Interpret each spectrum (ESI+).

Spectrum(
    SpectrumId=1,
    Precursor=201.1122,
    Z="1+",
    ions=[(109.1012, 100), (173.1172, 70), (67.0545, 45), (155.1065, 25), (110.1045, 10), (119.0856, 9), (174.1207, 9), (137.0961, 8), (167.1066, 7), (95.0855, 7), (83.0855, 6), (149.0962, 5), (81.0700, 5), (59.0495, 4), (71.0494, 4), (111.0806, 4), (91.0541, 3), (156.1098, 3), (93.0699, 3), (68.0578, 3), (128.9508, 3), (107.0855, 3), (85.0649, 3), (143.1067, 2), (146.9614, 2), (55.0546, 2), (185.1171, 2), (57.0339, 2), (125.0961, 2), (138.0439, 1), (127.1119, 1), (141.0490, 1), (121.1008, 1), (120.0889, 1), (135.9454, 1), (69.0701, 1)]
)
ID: [M+H]+ of C10H16O4; best candidate, uncertain: Camphoric acid, CC1(C(=O)O)CCC(C(=O)O)C1(C)C. Estimated probability 0.61. It comes off at 2.4 min.
Candidates for C10H16O4 [M+H]+, with the chance of each: Camphoric acid, CC1(C(=O)O)CCC(C(=O)O)C1(C)C: 0.61; other: 0.39
Peaks: 59.0495: C3H7O+ loss of C7H10O3; 67.0545: C5H7+ loss of C5H10O4; 71.0494: C4H7O+ loss of C6H10O3; 81.0700: C6H9+ loss of C4H8O4; 83.0855: C6H11+ loss of C4H6O4; 95.0855: C7H11+ loss of C3H6O4; 109.1012: C8H13+ loss of C2H4O4; 119.0856: C9H11+ loss of CH6O4; 137.0961: C9H13O+ loss of CH2O2 + H2O; 155.1065: C9H15O2+ loss of CH2O2; 173.1172: C9H17O3+ loss of CO

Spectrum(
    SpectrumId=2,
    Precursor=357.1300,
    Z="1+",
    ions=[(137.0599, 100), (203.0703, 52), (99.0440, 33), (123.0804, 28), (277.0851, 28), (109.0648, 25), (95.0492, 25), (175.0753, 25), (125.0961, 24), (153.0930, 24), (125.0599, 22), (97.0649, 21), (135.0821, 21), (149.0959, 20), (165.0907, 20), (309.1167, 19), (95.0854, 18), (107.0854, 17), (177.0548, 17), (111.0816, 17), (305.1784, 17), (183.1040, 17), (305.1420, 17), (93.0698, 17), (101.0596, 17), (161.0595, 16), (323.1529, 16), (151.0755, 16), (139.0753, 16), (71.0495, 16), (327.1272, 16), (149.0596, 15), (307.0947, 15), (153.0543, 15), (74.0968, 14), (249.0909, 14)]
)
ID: Likely formula C20H20O6 ([M+H]+, ion C20H21O6+). A better scan would help confirm this. Estimated probability 0.71. It comes off at 2.7 min.
Peaks: 71.0495: C4H7O+; 93.0698: C7H9+; 95.0492: C6H7O+; 95.0854: C7H11+; 97.0649: C6H9O+; 99.0440: C5H7O2+; 101.0596: C5H9O2+; 107.0854: C8H11+; 109.0648: C7H9O+; 111.0816: C7H11O+; 125.0599: C7H9O2+; 137.0599: C8H9O2+; 139.0753: C8H11O2+; 149.0596: C9H9O2+; 151.0755: C9H11O2+; 153.0543: C8H9O3+; 161.0595: C10H9O2+ loss of C10H12O4; 165.0907: C10H13O2+ loss of C10H8O4; 175.0753: C11H11O2+ loss of C9H10O4; 177.0548: C10H9O3+ loss of C10H12O3; 203.0703: C12H11O3+ loss of C8H10O3; 249.0909: C17H13O2+ loss of C3H8O4; 277.0851: C18H13O3+ loss of C2H8O3; 307.0947: C19H15O4+ loss of CH6O2

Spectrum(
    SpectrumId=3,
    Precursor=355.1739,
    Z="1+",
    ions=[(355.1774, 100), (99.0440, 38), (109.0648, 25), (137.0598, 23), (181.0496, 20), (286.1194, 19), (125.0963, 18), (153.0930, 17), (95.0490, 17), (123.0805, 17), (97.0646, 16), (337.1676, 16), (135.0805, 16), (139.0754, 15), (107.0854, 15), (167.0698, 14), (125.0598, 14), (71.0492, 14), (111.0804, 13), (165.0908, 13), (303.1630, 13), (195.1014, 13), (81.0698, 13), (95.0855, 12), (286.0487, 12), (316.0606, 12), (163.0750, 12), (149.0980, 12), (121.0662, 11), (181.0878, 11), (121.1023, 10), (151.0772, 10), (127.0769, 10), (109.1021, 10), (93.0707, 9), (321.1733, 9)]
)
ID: Low-mass fragments fit 109.1021 C8H13+, 107.0854 C8H11+, 95.0855 C7H11+, 93.0707 C7H9+, 81.0698 C6H9+. Tentative formulas, best first: C18H27O7+ (86% of fragment height). It comes off at 2.5 min.

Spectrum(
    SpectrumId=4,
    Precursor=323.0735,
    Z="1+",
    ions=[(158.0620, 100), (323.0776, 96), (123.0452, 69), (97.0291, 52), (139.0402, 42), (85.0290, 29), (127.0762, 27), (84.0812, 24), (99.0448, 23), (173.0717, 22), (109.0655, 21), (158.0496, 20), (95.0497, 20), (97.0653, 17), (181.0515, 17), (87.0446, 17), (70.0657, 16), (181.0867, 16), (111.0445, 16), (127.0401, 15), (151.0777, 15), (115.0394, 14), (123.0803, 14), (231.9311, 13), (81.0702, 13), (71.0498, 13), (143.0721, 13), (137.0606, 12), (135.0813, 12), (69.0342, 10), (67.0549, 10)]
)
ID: Low-mass fragments fit 127.0762 C7H11O2+, 87.0446 C4H7O2+, 85.0290 C4H5O2+, 84.0812 C5H10N+, 81.0702 C6H9+, 70.0657 C4H8N+, 67.0549 C5H7+. It comes off at 0.5 min.

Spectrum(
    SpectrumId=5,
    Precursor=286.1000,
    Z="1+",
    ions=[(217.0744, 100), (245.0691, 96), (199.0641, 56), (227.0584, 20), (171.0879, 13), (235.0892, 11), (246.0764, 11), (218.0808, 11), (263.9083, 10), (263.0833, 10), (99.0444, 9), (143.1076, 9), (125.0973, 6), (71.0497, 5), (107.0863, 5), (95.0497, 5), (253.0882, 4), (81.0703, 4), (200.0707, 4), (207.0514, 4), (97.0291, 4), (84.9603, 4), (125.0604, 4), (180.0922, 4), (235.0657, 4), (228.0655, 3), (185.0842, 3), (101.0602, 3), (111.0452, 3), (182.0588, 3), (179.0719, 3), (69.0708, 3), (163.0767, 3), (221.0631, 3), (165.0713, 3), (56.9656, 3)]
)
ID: No confident match or formula. It comes off at 0.9 min.

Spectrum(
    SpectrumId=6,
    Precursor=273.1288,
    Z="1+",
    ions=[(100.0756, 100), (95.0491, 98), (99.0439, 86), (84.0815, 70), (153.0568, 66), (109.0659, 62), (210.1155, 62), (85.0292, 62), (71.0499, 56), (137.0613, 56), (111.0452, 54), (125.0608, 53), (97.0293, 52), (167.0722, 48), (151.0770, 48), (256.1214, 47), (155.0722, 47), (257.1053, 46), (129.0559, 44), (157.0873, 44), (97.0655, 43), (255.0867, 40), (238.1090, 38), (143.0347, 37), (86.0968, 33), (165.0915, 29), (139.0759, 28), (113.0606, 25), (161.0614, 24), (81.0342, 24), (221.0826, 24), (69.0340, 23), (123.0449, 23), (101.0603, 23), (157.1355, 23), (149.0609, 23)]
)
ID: Low-mass fragments fit 125.0608 C7H9O2+, 123.0449 C7H7O2+, 113.0606 C6H9O2+, 111.0452 C6H7O2+, 109.0659 C7H9O+, 97.0293 C5H5O2+, 86.0968 C5H12N+, 85.0292 C4H5O2+, 84.0815 C5H10N+. It comes off at 0.5 min.

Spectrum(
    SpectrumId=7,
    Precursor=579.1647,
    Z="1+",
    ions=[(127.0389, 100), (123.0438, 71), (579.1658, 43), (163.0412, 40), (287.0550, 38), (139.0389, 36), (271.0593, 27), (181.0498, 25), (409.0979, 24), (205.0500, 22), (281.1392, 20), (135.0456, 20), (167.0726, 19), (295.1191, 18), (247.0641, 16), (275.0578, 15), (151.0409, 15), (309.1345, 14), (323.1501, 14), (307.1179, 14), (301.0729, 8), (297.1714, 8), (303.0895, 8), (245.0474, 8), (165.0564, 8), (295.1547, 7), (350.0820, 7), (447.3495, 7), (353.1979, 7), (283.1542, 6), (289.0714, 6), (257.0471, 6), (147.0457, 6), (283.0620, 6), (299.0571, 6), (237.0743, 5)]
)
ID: Likely formula C25H32O14 ([M+Na]+, ion C25H32NaO14+). Estimated probability 0.78. It comes off at 2.1 min.
Peaks: 123.0438: C7H7O2+; 127.0389: C6H7O3+; 139.0389: C7H7O3+; 181.0498: C9H9O4+; 205.0500: C11H9O4+; 247.0641: C6H15O10+; 281.1392: C15H21O5+; 283.1542: C15H23O5+; 289.0714: C15H13O6+; 295.1191: C15H19O6+; 295.1547: C16H23O5+; 297.1714: C16H25O5+; 301.0729: C16H13O6+; 303.0895: C9H19O11+; 307.1179: C16H19O6+; 309.1345: C16H21O6+; 323.1501: C17H23O6+; 353.1979: C19H29O6+; 579.1658: C25H32NaO14+ precursor

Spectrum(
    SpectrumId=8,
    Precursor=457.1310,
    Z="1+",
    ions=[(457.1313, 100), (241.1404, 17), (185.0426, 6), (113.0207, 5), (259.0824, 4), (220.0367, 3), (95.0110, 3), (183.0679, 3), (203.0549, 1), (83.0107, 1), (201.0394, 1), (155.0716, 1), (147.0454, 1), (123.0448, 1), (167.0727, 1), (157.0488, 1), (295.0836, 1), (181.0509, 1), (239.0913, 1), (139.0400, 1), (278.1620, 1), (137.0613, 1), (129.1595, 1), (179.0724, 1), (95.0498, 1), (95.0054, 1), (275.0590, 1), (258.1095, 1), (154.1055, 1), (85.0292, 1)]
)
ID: Ion formula probably C18H26NaO12+. Estimated probability 0.51. It comes off at 1.6 min.
Peaks: 83.0107: C2H4NaO2+; 95.0110: C3H4NaO2+; 95.0498: C6H7O+; 113.0207: C3H6NaO3+; 123.0448: C7H7O2+; 139.0400: C7H7O3+; 147.0454: C9H7O2+; 155.0716: C8H11O3+; 157.0488: C7H9O4+; 181.0509: C9H9O4+; 185.0426: C6H10NaO5+; 201.0394: C8H9O6+; 203.0549: C8H11O6+; 239.0913: C12H15O5+; 241.1404: C11H22NaO4+; 259.0824: C11H15O7+ loss of C7H11NaO5; 295.0836: C14H15O7+ loss of C4H11NaO5; 457.1313: C18H26NaO12+ precursor

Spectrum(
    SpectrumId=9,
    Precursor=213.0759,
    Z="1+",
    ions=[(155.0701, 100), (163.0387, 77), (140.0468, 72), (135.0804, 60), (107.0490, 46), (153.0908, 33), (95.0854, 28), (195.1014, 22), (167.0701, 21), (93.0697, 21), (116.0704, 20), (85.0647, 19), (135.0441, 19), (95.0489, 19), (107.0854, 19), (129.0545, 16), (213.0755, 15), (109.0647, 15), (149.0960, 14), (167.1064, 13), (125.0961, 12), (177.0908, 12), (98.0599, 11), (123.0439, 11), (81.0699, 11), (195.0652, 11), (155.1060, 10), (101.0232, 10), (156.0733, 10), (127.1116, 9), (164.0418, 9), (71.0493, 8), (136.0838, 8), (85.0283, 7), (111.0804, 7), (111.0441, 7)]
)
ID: [M+H]+ of C10H12O5; best candidate, uncertain: Danielone, COc1cc(C(=O)CO)cc(OC)c1O. Estimated probability 0.64. It comes off at 1.5 min.
Candidates for C10H12O5 [M+H]+, with the chance of each: Danielone, COc1cc(C(=O)CO)cc(OC)c1O: 0.64; other: 0.36
Peaks: 71.0493: C4H7O+ loss of C6H6O4; 81.0699: C6H9+ loss of C4H4O5; 85.0283: C4H5O2+ loss of C6H8O3; 85.0647: C5H9O+ loss of C5H4O4; 93.0697: C7H9+ loss of C3H4O5; 95.0489: C6H7O+ loss of C4H6O4; 95.0854: C7H11+ loss of C3H2O5; 101.0232: C4H5O3+ loss of C6H8O2; 107.0490: C7H7O+ loss of C3H6O4; 107.0854: C8H11+ loss of C2H2O5; 109.0647: C7H9O+ loss of C3H4O4; 111.0441: C6H7O2+ loss of C4H6O3; 111.0804: C7H11O+ loss of C3H2O4; 123.0439: C7H7O2+ loss of C3H6O3; 129.0545: C6H9O3+ loss of C4H4O2; 135.0441: C8H7O2+ loss of C2H6O3; 155.0701: C8H11O3+ loss of C2H2O2; 163.0387: C9H7O3+ loss of CH6O2; 167.0701: C9H11O3+ loss of CH2O2; 195.0652: C10H11O4+ loss of H2O; 213.0755: C10H13O5+ precursor

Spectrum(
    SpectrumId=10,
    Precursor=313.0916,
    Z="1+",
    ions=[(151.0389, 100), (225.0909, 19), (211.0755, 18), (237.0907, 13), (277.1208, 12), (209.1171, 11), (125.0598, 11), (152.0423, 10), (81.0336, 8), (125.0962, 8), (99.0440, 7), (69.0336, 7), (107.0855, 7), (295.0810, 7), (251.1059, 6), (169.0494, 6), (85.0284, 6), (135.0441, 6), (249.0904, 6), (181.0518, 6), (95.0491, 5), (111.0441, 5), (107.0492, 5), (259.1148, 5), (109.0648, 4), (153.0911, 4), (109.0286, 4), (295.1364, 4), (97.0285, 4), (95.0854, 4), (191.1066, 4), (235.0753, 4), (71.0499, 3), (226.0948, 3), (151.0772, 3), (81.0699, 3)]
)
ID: Ion formula probably C14H17O8+. Estimated probability 0.88. It comes off at 2.3 min.
Peaks: 69.0336: C4H5O+; 81.0336: C5H5O+; 85.0284: C4H5O2+; 95.0491: C6H7O+; 99.0440: C5H7O2+; 107.0492: C7H7O+; 107.0855: C8H11+; 109.0648: C7H9O+; 111.0441: C6H7O2+; 125.0598: C7H9O2+ loss of C7H8O6; 135.0441: C8H7O2+ loss of C6H10O6; 151.0389: C8H7O3+ loss of C6H10O5; 153.0911: C9H13O2+ loss of C5H4O6; 169.0494: C8H9O4+ loss of C6H8O4; 295.0810: C14H15O7+ loss of H2O

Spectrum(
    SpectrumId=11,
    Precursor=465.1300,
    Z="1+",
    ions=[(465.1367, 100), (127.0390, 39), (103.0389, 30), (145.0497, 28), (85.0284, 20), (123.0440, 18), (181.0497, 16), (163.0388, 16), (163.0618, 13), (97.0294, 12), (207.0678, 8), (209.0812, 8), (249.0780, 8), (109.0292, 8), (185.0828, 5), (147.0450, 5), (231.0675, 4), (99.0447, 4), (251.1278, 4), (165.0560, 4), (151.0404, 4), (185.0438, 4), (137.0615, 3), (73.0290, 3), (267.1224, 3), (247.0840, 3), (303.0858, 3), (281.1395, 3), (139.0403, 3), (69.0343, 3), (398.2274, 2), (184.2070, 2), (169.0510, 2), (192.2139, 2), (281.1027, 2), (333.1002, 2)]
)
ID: Low-mass fragments fit 109.0292 C6H5O2+, 103.0389 C4H7O3+, 97.0294 C5H5O2+, 85.0284 C4H5O2+, 73.0290 C3H5O2+. It comes off at 1.7 min.

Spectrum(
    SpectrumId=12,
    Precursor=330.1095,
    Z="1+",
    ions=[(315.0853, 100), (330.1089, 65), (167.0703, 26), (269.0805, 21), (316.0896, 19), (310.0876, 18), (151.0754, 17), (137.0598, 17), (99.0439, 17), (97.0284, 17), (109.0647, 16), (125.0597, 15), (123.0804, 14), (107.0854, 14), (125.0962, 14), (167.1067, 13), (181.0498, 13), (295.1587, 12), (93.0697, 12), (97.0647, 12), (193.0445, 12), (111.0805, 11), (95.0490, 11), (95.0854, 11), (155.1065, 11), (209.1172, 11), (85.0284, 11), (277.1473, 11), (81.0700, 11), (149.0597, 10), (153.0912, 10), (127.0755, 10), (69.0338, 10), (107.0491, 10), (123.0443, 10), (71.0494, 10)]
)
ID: Low-mass fragments fit 107.0854 C8H11+, 95.0854 C7H11+, 93.0697 C7H9+, 85.0284 C4H5O2+, 81.0700 C6H9+. Tentative formulas, best first: C14H21NO6P+ (82% of fragment height). It comes off at 2.7 min.

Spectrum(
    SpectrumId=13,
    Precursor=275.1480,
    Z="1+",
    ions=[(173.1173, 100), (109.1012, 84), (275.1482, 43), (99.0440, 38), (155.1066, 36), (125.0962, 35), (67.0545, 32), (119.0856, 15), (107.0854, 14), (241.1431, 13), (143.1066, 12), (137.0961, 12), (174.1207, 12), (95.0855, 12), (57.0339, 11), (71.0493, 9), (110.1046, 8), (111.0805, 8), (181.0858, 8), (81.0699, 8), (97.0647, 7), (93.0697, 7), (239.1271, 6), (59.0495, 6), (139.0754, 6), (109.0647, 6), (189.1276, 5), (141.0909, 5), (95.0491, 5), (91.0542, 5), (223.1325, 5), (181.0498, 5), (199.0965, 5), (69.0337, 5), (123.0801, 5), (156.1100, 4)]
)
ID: Ion formula probably C13H23O6+. Estimated probability 0.88. It comes off at 2.3 min.
Peaks: 57.0339: C3H5O+; 59.0495: C3H7O+; 67.0545: C5H7+; 69.0337: C4H5O+; 71.0493: C4H7O+; 81.0699: C6H9+ loss of C7H14O6; 91.0542: C7H7+ loss of C6H16O6; 93.0697: C7H9+ loss of C6H14O6; 95.0491: C6H7O+ loss of C7H16O5; 95.0855: C7H11+ loss of C6H12O6; 97.0647: C6H9O+ loss of C7H14O5; 99.0440: C5H7O2+ loss of C8H16O4; 107.0854: C8H11+ loss of C5H12O6; 109.0647: C7H9O+ loss of C6H14O5; 109.1012: C8H13+ loss of C5H10O6; 111.0805: C7H11O+ loss of C6H12O5; 119.0856: C9H11+ loss of C4H12O6; 137.0961: C9H13O+ loss of C4H10O5; 139.0754: C8H11O2+ loss of C5H12O4; 141.0909: C8H13O2+ loss of C5H10O4; 143.1066: C8H15O2+ loss of C5H8O4; 155.1066: C9H15O2+ loss of C4H8O4; 173.1173: C9H17O3+ loss of C4H6O3; 181.0858: C10H13O3+ loss of C3H10O3; 199.0965: C10H15O4+ loss of C3H8O2; 239.1271: C13H19O4+ loss of 2 H2O; 275.1482: C13H23O6+ precursor

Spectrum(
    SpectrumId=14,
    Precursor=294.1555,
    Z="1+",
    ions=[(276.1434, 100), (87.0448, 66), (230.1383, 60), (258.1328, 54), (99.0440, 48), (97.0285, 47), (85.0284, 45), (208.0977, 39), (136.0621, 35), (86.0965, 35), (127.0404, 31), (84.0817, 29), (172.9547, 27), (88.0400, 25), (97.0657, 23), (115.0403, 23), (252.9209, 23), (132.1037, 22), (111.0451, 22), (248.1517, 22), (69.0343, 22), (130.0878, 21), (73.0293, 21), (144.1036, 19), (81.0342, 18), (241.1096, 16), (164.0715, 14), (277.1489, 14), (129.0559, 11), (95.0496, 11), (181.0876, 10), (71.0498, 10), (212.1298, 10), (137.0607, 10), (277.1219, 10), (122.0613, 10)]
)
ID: Likely formula C12H23NO7 ([M+H]+, ion C12H24NO7+). A better scan would help confirm this. Estimated probability 0.90. It comes off at 0.4 min.
Peaks: 69.0343: C4H5O+; 71.0498: C4H7O+; 73.0293: C3H5O2+; 81.0342: C5H5O+; 84.0817: C5H10N+; 85.0284: C4H5O2+; 86.0965: C5H12N+; 87.0448: C4H7O2+; 88.0400: C3H6NO2+; 95.0496: C6H7O+ loss of C6H17NO6; 97.0285: C5H5O2+ loss of C7H19NO5; 97.0657: C6H9O+ loss of C6H15NO6; 99.0440: C5H7O2+ loss of C7H17NO5; 111.0451: C6H7O2+ loss of C6H17NO5; 115.0403: C5H7O3+ loss of C7H17NO4; 122.0613: C7H8NO+ loss of C5H16O6; 129.0559: C6H9O3+ loss of C6H15NO4; 137.0607: C8H9O2+ loss of C4H15NO5; 164.0715: C9H10NO2+ loss of C3H14O5; 208.0977: C11H14NO3+ loss of CH10O4; 212.1298: C11H18NO3+ loss of CH6O4; 230.1383: C11H20NO4+ loss of CH2O2 + H2O; 258.1328: C12H20NO5+ loss of 2 H2O; 276.1434: C12H22NO6+ loss of H2O

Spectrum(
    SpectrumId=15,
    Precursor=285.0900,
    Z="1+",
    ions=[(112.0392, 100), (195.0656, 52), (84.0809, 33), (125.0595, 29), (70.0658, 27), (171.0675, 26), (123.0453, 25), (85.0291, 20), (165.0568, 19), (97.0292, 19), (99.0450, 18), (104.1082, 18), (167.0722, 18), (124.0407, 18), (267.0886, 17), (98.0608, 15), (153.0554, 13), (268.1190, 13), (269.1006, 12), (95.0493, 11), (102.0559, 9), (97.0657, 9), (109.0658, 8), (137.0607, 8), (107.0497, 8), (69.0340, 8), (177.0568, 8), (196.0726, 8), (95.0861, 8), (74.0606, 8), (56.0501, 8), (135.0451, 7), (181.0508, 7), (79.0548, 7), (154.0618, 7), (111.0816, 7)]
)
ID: Low-mass fragments fit 112.0392 C5H6NO2+, 111.0816 C7H11O+, 109.0658 C7H9O+, 104.1082 C5H14NO+, 102.0559 C4H8NO2+, 99.0450 C5H7O2+, 97.0657 C6H9O+, 95.0861 C7H11+, 85.0291 C4H5O2+, 84.0809 C5H10N+, 79.0548 C6H7+, 74.0606 C3H8NO+, 70.0658 C4H8N+, 56.0501 C3H6N+. Tentative formulas, best first: C12H17N2O4S+ (88% of fragment height). It comes off at 0.5 min.

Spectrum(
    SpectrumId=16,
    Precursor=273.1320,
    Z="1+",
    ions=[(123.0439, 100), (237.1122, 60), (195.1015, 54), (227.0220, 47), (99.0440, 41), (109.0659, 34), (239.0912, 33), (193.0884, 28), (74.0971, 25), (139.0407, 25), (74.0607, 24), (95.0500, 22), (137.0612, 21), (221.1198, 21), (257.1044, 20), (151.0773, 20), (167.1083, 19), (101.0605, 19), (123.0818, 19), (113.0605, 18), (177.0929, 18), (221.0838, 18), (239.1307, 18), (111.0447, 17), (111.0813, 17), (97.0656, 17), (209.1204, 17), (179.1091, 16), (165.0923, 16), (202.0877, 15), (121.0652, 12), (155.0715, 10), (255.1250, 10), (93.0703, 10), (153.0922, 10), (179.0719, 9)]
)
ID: Precursor loses 2 H2O to 237.1122, C6H10O5 to 111.0813. Low-mass fragments fit 113.0605 C6H9O2+, 111.0813 C7H11O+, 109.0659 C7H9O+, 101.0605 C5H9O2+, 97.0656 C6H9O+, 95.0500 C6H7O+, 93.0703 C7H9+, 74.0971 C4H12N+, 74.0607 C3H8NO+. It comes off at 1.4 min.

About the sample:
Organism or sample type: Homo sapiens
Instrument: Q Exactive
Preparation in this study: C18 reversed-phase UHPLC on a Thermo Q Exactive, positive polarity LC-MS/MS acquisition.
Method: C18 RP-UHPLC, positive mode, Q Exactive
Material: feces
Study: ONR HumanStudy
Tags: Sleep
